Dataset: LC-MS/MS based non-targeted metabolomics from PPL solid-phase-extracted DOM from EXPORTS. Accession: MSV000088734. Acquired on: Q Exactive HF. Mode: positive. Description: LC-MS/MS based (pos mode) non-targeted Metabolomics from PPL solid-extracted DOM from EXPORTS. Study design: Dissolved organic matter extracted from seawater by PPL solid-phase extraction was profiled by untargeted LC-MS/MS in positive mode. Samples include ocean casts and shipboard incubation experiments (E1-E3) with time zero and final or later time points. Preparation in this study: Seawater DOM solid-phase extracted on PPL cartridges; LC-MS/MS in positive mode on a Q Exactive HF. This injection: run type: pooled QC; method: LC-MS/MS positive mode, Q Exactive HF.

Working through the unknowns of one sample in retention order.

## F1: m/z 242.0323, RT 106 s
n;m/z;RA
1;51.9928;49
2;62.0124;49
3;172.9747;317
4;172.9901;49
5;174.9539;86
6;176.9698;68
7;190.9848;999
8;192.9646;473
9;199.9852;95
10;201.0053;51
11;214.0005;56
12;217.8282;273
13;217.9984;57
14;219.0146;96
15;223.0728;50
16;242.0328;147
Likely inorganic or metal-containing ion.

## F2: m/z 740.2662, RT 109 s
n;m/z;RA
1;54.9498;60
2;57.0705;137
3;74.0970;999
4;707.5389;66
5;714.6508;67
Formula candidates: C23H50NO25+ 0.11.

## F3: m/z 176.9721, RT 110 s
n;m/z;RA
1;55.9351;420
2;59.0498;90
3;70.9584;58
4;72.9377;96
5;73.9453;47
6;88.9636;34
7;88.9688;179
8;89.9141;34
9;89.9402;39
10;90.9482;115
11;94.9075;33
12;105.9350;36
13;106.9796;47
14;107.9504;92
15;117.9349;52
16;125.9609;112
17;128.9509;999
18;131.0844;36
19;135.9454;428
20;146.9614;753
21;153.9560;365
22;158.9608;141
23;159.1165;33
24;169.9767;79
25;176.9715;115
Likely inorganic or metal-containing ion.
